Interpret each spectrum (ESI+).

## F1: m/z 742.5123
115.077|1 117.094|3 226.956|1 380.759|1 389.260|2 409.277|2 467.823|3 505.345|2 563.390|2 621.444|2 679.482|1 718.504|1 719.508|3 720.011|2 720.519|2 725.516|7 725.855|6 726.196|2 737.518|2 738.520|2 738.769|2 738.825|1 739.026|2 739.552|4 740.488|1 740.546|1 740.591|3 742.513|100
Low-mass fragments fit 115.077 C6H11O2+. Elutes at 9.5 min.

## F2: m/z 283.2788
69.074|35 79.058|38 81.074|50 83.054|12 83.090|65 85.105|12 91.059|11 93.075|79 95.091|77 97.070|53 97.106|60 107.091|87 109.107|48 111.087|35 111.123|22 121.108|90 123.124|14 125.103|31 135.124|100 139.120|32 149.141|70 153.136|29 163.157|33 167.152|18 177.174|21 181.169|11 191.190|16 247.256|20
Precursor loses 2 H2O to 247.256. Elutes at 7.1 min.

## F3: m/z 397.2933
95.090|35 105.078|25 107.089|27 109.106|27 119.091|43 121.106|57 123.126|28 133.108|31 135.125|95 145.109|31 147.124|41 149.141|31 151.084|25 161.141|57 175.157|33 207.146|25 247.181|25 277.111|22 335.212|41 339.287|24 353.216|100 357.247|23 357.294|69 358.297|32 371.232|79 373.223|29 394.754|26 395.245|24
Low-mass fragments fit 161.141 C6H17N4O+, 149.141 C5H17N4O+, 147.124 C5H15N4O+. Elutes at 7.1 min.

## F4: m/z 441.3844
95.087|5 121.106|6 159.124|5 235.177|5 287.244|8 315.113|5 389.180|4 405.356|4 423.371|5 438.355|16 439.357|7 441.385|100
Precursor loses H2O to 423.371. Low-mass fragments fit 95.087 C7H11+. Elutes at 8.9 min.

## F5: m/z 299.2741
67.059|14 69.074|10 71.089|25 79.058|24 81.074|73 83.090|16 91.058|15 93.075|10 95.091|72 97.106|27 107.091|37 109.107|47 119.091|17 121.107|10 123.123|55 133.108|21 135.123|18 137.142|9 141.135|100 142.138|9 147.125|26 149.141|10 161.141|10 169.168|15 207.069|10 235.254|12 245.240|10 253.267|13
Precursor loses CH2O2 to 253.267. Elutes at 7.3 min.

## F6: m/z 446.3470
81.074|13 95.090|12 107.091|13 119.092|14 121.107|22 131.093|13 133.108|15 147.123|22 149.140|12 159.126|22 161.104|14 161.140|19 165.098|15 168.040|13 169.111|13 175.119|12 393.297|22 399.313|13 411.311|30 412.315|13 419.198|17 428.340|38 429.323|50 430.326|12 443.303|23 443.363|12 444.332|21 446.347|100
Tentative formulas, best first: C24H48NO6+, score 0.77. Under C24H48NO6+: fragment formulas: 429.323 C24H45O6+, 428.340 C24H46NO5+, 411.311 C24H43O5+, 399.313 C23H43O5+, 393.297 C24H41O4+. Precursor loses NH3 to 429.323, H2O to 428.340, H2O + NH3 to 411.311. Elutes at 6.5 min.

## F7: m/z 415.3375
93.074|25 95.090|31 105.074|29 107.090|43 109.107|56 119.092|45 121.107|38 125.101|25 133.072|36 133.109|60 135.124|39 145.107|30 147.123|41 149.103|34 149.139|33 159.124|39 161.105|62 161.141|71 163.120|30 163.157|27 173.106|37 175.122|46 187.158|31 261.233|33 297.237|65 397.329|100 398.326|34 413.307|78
Precursor loses H2O to 397.329. Low-mass fragments fit 163.157 C6H19N4O+, 161.141 C6H17N4O+, 149.139 C5H17N4O+, 147.123 C5H15N4O+. Elutes at 6.3 min.

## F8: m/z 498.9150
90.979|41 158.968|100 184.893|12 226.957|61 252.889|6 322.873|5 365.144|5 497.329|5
Reads as inorganic or metal-containing ion. Elutes at 9.8 min.

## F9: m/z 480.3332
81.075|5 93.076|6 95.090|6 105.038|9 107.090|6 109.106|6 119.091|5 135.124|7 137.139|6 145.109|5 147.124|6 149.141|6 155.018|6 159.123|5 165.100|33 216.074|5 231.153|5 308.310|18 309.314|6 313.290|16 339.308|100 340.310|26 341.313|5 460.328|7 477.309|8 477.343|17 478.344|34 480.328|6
Low-mass fragments fit 149.141 C5H17N4O+, 147.124 C5H15N4O+. Elutes at 6.6 min.

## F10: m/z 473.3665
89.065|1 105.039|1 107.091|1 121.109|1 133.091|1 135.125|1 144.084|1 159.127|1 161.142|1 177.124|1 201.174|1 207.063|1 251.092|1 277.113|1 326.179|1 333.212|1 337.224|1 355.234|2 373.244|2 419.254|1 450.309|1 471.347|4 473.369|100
Best ion formula, uncertain: C30H49O4+. A better scan would help confirm this. Elutes at 7.4 min.

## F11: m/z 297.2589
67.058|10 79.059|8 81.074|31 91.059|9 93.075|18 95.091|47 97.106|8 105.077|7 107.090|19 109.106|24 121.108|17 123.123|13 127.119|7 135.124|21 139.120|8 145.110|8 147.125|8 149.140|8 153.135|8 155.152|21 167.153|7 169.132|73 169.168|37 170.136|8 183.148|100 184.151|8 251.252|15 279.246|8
Precursor loses CH2O2 to 251.252. Low-mass fragments fit 149.140 C5H17N4O+. Elutes at 7.0 min.

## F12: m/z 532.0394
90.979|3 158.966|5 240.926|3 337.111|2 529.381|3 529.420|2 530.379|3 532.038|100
Reads as inorganic or metal-containing ion. Elutes at 9.6 min.

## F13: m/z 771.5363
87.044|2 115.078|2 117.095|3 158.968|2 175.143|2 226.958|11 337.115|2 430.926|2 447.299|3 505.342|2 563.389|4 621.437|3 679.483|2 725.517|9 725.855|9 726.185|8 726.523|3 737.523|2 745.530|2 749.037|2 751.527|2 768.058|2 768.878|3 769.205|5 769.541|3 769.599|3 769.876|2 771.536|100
Precursor loses HF to 751.527. Low-mass fragments fit 87.044 C4H7O2+. Elutes at 9.7 min.

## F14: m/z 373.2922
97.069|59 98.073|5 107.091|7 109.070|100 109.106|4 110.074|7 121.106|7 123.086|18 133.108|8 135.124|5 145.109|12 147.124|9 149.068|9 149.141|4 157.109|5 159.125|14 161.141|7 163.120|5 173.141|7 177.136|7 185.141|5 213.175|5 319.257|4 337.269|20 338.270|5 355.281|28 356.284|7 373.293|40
Precursor loses H2O to 355.281, 2 H2O to 337.269. Low-mass fragments fit 161.141 C6H17N4O+, 147.124 C5H15N4O+. Elutes at 6.5 min.

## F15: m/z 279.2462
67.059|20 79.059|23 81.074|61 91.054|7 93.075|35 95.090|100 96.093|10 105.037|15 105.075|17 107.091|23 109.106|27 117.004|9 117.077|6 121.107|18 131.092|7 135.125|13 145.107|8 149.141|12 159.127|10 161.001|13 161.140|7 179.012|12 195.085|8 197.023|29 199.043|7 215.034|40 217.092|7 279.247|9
Unknown. Elutes at 6.5 min.

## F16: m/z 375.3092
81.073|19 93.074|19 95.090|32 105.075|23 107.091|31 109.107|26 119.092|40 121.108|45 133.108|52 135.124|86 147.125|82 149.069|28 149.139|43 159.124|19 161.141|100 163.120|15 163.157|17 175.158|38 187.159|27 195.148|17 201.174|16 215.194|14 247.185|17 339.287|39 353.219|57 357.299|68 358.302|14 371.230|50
Precursor loses H2O to 357.299, 2 H2O to 339.287. Low-mass fragments fit 163.157 C6H19N4O+, 161.141 C6H17N4O+, 149.139 C5H17N4O+, 147.125 C5H15N4O+. Elutes at 7.1 min.

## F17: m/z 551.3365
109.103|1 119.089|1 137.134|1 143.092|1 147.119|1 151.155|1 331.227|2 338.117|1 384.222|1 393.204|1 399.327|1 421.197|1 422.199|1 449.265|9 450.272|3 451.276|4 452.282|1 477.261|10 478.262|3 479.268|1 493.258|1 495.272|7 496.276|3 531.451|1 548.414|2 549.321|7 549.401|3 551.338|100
Precursor loses C4H8 to 495.272. Low-mass fragments fit 137.134 C10H17+. Elutes at 8.4 min.

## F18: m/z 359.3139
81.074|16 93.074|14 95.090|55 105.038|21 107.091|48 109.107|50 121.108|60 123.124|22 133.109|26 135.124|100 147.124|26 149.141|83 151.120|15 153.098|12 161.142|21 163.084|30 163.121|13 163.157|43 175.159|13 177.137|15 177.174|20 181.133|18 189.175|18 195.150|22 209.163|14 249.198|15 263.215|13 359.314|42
Low-mass fragments fit 163.157 C6H19N4O+, 149.141 C5H17N4O+, 147.124 C5H15N4O+. Elutes at 6.9 min.

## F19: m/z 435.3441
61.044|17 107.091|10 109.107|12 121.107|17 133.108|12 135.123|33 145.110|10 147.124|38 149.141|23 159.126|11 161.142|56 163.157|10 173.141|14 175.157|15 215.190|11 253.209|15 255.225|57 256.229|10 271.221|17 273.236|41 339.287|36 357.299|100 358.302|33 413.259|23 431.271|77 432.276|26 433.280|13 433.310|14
Precursor loses C6H6 to 357.299. Low-mass fragments fit 163.157 C6H19N4O+, 149.141 C5H17N4O+, 147.124 C5H15N4O+. Elutes at 7.1 min.

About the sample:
Sample origin: Homo sapiens
Mass spectrometer: impact
This injection: method: C18 RP-UHPLC, positive mode, Bruker Maxis Impact; material: Urine
Title: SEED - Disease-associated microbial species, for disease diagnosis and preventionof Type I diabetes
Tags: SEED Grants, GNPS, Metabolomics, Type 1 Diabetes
